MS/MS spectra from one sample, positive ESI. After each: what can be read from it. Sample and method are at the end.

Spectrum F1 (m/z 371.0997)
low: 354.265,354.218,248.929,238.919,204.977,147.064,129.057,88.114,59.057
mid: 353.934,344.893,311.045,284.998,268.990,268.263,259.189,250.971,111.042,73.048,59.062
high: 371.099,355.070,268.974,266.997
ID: Likely siloxane background ion. Estimated probability 0.95. Retention time: 2.2 min.

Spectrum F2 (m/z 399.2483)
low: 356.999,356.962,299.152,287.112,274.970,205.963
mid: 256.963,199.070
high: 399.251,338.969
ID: Best ion formula, uncertain: C18H40O7P+. Retention time: 4.7 min.

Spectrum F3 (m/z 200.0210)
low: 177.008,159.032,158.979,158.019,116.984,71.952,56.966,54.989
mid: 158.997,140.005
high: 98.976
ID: Reads as calcium adduct ion (CaC6H10NO4+). Estimated probability 0.80. Retention time: 4.8 min.

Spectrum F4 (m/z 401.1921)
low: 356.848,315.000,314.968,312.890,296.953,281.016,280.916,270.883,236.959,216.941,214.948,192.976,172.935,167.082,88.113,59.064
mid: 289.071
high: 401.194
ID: C21H30NaO6+; most likely C21H30O6 as [M+Na]+. No structure assigned. Retention time: 5.2 min.

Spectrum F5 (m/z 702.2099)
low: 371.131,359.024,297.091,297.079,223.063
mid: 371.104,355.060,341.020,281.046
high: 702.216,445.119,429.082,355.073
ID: Likely siloxane background ion. Estimated probability 0.95. Retention time: 5.3 min.

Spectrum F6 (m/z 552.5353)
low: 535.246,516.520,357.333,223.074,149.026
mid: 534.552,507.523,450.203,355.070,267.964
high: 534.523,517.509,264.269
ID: C35H70NO3+; most likely C35H69NO3 as [M+H]+. No structure assigned. Likely class: Sphingolipids. Estimated probability 0.95. Retention time: 7.2 min.

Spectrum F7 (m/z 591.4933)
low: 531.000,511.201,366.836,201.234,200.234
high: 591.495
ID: Composition C35H68NaO5+; not identified further. This ion alone may not settle the call. Retention time: 8.0 min.

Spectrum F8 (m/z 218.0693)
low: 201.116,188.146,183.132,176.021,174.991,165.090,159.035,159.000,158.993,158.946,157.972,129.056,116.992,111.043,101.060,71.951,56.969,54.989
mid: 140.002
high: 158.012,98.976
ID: Reads as calcium adduct ion (CaC7H16NO4+). Estimated probability 0.62. Retention time: 10.3 min.

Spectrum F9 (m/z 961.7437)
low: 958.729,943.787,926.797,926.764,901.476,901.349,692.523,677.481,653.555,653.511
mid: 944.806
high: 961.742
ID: Best ion formula, uncertain: C59H102NaO8+. This ion alone may not settle the call. Retention time: 10.3 min.

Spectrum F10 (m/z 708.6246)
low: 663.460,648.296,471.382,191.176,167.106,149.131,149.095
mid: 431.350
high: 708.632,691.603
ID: Best ion formula, uncertain: C47H82NO3+. Estimated probability 0.66. Retention time: 10.3 min.

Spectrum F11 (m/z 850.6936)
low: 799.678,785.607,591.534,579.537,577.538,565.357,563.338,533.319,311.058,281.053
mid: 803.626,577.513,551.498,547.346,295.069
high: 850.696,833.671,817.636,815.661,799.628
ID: Precursor loses NH3 to 833.671, H2O + NH3 to 815.661. Retention time: 10.6 min.

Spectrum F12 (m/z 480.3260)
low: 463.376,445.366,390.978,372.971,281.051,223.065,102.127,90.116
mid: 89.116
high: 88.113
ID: Formula candidates: C34H42NO+, score 0.10. Fragments with one fitting formula: 102.127 C6H16N+, 88.113 C5H14N+. Retention time: 11.0 min.

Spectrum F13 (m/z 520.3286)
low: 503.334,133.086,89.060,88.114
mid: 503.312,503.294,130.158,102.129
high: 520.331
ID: Best ion formula, uncertain: C22H50NO12+. The call may need more than this one scan. Retention time: 15.7 min.

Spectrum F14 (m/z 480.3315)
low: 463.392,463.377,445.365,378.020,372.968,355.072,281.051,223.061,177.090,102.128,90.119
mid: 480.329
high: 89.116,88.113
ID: Fragments with one fitting formula: 102.128 C6H16N+, 88.113 C5H14N+. Retention time: 16.8 min.

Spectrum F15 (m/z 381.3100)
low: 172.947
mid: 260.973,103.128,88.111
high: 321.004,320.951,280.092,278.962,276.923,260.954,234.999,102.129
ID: Fragments with one fitting formula: 102.129 C6H16N+, 88.111 C5H14N+. Retention time: 17.3 min.

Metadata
Species: Homo sapiens
Run type: standard
Material: lipid standards
Data set: Metabolomics Workbench ST000663 - GNPS - Metabolic Syndrome Plasma Lipidomics
